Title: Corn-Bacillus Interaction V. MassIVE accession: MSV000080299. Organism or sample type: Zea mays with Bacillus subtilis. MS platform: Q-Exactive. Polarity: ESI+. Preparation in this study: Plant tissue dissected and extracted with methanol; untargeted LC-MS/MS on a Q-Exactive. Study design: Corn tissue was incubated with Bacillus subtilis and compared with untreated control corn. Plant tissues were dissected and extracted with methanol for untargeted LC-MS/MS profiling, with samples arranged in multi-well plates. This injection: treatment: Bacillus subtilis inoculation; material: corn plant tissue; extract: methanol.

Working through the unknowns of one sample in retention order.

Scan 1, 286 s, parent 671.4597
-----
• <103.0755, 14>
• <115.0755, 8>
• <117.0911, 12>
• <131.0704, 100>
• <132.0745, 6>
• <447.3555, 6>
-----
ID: Best ion formula, uncertain: C33H67O13+. Another ion of the same compound would help confirm this.

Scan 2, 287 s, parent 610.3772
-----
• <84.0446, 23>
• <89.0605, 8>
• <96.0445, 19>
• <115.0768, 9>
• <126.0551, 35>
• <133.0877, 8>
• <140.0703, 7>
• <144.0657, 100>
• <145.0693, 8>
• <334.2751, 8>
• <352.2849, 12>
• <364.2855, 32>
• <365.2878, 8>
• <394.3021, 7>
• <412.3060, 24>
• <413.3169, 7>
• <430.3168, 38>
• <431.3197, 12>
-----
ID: Fragments with one fitting formula: 144.0657 C6H10NO3+, 126.0551 C6H8NO2+, 96.0445 C5H6NO+, 89.0605 C4H9O2+, 84.0446 C4H6NO+. Commonly read as 84.0446 (glutamate or glutamine fragment), though other structures fit.

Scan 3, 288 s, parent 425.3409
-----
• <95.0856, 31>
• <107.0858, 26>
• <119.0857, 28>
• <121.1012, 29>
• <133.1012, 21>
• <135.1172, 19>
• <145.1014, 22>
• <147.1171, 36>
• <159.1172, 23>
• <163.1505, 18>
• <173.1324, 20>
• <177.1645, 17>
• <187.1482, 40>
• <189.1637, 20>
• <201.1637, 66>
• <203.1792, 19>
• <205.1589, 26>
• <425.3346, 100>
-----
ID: Tentative formulas, best first: C29H45O2+ (96% of fragment height). Under C29H45O2+: fragment formulas: 201.1637 C15H21+, 187.1482 C14H19+, 147.1171 C11H15+, 95.0856 C7H11+.

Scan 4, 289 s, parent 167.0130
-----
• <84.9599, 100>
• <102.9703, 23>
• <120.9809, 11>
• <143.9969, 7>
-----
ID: Reads as calcium adduct ion (CaC5H7N2O2+).

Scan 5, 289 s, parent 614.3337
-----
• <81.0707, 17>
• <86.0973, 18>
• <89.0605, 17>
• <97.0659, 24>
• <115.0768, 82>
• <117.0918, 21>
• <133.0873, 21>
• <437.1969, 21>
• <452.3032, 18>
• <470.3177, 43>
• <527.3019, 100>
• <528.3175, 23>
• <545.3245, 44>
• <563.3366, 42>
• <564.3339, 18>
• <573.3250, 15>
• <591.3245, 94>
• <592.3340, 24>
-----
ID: Best ion formula, uncertain: C27H53NO12P+. This scan alone may not settle the call.

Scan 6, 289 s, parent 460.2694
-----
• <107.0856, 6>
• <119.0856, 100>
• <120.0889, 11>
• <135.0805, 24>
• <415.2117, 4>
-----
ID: Best ion formula, uncertain: C26H38NO6+. This scan alone may not settle the call.

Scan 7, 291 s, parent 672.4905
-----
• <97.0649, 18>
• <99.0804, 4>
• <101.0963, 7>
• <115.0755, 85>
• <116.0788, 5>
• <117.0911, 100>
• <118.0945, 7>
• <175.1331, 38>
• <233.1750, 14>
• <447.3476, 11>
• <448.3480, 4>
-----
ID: Assigned ions: 117.0911 C6H13O2+, 115.0755 C6H11O2+. Likely formula C33H66O12 ([M+NH4]+, ion C33H70NO12+).
Structure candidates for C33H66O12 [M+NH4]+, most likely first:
CC(O)COC(C)COC(C)COC(C)COC(C)COC(C)COC(C)COC(C)COC(C)COC(C)COCC1CO1 (in silico) 13%
not listed 87%

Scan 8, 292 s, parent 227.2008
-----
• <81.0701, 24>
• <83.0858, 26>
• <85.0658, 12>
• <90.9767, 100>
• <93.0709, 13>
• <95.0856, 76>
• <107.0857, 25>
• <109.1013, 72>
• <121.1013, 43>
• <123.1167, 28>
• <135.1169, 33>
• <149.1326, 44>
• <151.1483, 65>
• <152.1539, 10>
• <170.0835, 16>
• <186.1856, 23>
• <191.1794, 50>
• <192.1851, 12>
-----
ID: Mass differences fit 2 H2O to 191.1794. Fragments: 151.1483 C11H19+, 109.1013 C8H13+, 95.0856 C7H11+. Likely formula C14H26O2 ([M+H]+, ion C14H27O2+).

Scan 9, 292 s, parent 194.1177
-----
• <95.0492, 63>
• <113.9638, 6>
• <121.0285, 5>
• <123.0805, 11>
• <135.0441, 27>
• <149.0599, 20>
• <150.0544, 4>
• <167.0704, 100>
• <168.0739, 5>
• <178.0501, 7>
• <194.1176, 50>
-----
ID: Mass differences fit C2H7N to 149.0599, C3H9N to 135.0441. Fragments: 135.0441 C8H7O2+, 95.0492 C6H7O+. The ion is C11H16NO2+.

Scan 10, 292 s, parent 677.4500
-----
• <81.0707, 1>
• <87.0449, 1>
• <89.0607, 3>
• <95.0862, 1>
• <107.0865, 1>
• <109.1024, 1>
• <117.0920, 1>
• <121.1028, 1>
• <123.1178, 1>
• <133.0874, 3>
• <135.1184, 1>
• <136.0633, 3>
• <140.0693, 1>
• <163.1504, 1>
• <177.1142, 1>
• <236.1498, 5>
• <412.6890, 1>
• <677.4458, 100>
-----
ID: Best ion formula, uncertain: C33H66NaO12+. Another ion of the same compound would help confirm this.

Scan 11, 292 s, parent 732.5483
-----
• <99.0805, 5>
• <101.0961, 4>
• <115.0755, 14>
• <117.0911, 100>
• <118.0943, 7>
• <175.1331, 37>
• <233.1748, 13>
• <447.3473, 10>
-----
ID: Assigned ions: 233.1748 C12H25O4+, 175.1331 C9H19O3+, 117.0911 C6H13O2+, 115.0755 C6H11O2+, 101.0961 C6H13O+, 99.0805 C6H11O+. [M+NH4]+ of C36H74O13; best candidate, uncertain: PPG (12), CC(O)COC(C)COC(C)COC(C)COC(C)COC(C)COC(C)COC(C)COC(C)COC(C)COC(C)COC(C)CO. Class: Organooxygen compounds.
Structure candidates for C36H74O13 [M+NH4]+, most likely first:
PPG (12), CC(O)COC(C)COC(C)COC(C)COC(C)COC(C)COC(C)COC(C)COC(C)COC(C)COC(C)COC(C)CO 69%
OCCCOCCCOCCCOCCCOCCCOCCCOCCCOCCCOCCCOCCCOCCCOCCCO 5%
not listed 26%

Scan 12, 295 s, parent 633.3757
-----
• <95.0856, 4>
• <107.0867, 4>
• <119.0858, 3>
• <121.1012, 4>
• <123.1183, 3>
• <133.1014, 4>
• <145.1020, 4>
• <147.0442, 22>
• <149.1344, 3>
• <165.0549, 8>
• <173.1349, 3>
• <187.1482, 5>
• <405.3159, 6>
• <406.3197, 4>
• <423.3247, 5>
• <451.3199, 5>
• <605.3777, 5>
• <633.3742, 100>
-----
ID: Fragments with one fitting formula: 145.1020 C11H13+, 133.1014 C10H13+, 121.1012 C9H13+, 119.0858 C9H11+, 95.0856 C7H11+.

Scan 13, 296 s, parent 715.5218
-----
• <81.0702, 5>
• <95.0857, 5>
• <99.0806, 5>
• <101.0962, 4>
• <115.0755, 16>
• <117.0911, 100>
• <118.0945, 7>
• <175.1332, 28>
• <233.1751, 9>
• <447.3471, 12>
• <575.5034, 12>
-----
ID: Peaks explained: 175.1332 C9H19O3+, 117.0911 C6H13O2+. [M+H]+ of C36H74O13; best candidate, uncertain: PPG (12), CC(O)COC(C)COC(C)COC(C)COC(C)COC(C)COC(C)COC(C)COC(C)COC(C)COC(C)COC(C)CO. Class: Organooxygen compounds.
Structure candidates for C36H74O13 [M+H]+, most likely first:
PPG (12), CC(O)COC(C)COC(C)COC(C)COC(C)COC(C)COC(C)COC(C)COC(C)COC(C)COC(C)COC(C)CO 67%
not listed 33%

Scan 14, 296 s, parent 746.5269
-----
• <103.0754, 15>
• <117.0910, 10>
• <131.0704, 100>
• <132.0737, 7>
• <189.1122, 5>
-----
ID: Fragments: 131.0704 C6H11O3+, 117.0910 C6H13O2+, 103.0754 C5H11O2+. Likely formula C36H72O14 ([M+NH4]+, ion C36H76NO14+).
Structure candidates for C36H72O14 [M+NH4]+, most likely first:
CC(O)COC(C)COC(C)COC(C)COC(C)COC(C)COC(C)COC(C)COC(C)COC(C)COC(C)COC(C)C(=O)O (in silico) 10%
CC(O)COC(C)COC(C)COC(C)COC(C)COC(C)COC(C)COC(C)COC(C)COC(C)COC(C)COCCC(=O)O 5%
not listed 85%

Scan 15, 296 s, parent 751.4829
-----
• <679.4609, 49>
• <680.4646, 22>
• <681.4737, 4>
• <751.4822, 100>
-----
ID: Best ion formula, uncertain: C36H72NaO14+. Another ion of the same compound would help confirm this.

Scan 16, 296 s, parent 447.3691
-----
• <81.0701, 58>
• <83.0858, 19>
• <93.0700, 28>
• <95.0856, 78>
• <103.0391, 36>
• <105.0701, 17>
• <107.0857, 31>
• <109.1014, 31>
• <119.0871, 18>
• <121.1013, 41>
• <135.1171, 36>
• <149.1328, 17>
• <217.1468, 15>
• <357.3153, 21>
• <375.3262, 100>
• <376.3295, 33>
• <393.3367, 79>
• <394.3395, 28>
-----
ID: Mass differences fit 3 H2O to 393.3367. Fragment formulas: 393.3367 C25H45O3+, 375.3262 C25H43O2+. Likely formula C25H50O6 ([M+H]+, ion C25H51O6+).

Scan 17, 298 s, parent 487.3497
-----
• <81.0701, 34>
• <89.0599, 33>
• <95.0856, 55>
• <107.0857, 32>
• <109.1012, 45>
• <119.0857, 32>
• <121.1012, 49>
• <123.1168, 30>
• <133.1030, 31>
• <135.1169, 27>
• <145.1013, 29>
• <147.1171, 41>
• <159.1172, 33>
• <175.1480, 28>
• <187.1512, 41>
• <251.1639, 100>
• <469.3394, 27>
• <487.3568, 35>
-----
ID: Mass differences fit H2O to 469.3394. Fragments with one fitting formula: 159.1172 C12H15+, 147.1171 C11H15+, 121.1012 C9H13+, 109.1012 C8H13+, 107.0857 C8H11+, 95.0856 C7H11+, 89.0599 C4H9O2+, 81.0701 C6H9+. Commonly read as 89.0599 (polyethylene glycol unit), though other structures fit. Tentative formulas, best first: C24H47N4O6+ (86% of fragment height).

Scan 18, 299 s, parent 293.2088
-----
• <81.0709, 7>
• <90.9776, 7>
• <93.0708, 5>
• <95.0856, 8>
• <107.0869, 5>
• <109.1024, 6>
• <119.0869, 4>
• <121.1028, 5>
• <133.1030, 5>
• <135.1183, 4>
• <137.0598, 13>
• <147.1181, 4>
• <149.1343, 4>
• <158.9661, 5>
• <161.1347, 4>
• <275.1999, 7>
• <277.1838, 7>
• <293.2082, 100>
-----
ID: Best ion formula, uncertain: C16H30NaO3+. Possibly formed in the source.

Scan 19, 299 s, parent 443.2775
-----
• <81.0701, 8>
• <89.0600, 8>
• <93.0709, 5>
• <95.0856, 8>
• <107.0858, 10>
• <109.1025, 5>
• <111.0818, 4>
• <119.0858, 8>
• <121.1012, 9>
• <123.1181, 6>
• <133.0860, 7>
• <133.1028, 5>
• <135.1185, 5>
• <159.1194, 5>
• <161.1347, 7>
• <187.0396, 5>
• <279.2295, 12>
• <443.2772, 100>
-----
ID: Likely formula C25H40O5 ([M+Na]+, ion C25H40NaO5+). This scan alone may not settle the call.

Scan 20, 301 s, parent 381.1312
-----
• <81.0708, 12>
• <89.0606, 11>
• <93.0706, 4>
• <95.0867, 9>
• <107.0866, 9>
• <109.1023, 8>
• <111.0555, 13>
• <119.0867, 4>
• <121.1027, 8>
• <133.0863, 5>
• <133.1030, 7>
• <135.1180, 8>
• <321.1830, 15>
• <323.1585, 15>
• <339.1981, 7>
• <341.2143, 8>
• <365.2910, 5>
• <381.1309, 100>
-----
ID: Likely formula C20H22O6 ([M+Na]+, ion C20H22NaO6+).

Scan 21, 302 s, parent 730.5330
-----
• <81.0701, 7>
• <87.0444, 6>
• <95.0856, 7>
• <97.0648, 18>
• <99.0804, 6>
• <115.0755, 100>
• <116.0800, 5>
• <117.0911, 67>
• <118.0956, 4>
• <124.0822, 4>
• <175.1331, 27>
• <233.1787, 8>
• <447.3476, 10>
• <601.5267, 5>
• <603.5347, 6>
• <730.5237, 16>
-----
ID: Fragments: 175.1331 C9H19O3+, 117.0911 C6H13O2+, 115.0755 C6H11O2+. Likely formula C36H72O13 ([M+NH4]+, ion C36H76NO13+).
Structure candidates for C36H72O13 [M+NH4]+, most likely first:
CC(O)COC(C)COC(C)COC(C)COC(C)COC(C)COC(C)COC(C)COC(C)COC(C)COC(C)COCC1CO1 (in silico) 11%
not listed 89%

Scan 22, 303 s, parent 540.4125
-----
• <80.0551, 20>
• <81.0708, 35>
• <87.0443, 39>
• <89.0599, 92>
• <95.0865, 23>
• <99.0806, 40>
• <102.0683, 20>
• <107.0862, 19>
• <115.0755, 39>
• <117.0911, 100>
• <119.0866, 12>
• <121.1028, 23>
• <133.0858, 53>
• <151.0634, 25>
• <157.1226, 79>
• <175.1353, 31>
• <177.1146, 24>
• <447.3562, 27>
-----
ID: The ion is C27H58NO9+. Class: Organooxygen compounds. This scan alone may not settle the call.

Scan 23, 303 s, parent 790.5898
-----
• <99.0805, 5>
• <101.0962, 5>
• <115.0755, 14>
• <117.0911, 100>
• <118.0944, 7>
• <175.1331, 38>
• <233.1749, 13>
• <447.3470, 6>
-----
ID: Fragment formulas: 175.1331 C9H19O3+, 117.0911 C6H13O2+, 115.0755 C6H11O2+. [M+NH4]+ of C39H80O14, probably CC(O)COC(C)COC(C)COC(C)COC(C)COC(C)COC(C)COC(C)COC(C)COC(C)COC(C)COC(C)COC(C)CO. Class: Organooxygen compounds.
Structure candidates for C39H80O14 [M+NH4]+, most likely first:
CC(O)COC(C)COC(C)COC(C)COC(C)COC(C)COC(C)COC(C)COC(C)COC(C)COC(C)COC(C)COC(C)CO 76%
not listed 24%

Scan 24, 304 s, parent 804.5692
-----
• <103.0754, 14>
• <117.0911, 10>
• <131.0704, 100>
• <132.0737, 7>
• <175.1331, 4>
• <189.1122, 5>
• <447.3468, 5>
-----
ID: Fragments: 131.0704 C6H11O3+, 103.0754 C5H11O2+. Likely formula C39H78O15 ([M+NH4]+, ion C39H82NO15+).
Structure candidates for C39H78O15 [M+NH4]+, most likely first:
CC(O)COC(C)COC(C)COC(C)COC(C)COC(C)COC(C)COC(C)COC(C)COC(C)COC(C)COC(C)COC(C)C(=O)O (in silico) 7%
CC(O)COC(C)COC(C)COC(C)COC(C)COC(C)COC(C)COC(C)COC(C)COC(C)COC(C)COC(C)COCCC(=O)O 6%
not listed 87%

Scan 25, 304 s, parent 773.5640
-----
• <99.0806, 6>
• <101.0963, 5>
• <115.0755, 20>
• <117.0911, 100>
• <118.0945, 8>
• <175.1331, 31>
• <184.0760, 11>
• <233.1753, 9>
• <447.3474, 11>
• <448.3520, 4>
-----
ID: Peaks explained: 233.1753 C12H25O4+, 175.1331 C9H19O3+, 117.0911 C6H13O2+, 115.0755 C6H11O2+. [M+H]+ of C39H80O14; best candidate, uncertain: CC(O)COC(C)COC(C)COC(C)COC(C)COC(C)COC(C)COC(C)COC(C)COC(C)COC(C)COC(C)COC(C)CO. Class: Organooxygen compounds.
Structure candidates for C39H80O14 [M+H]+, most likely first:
CC(O)COC(C)COC(C)COC(C)COC(C)COC(C)COC(C)COC(C)COC(C)COC(C)COC(C)COC(C)COC(C)CO 65%
not listed 35%
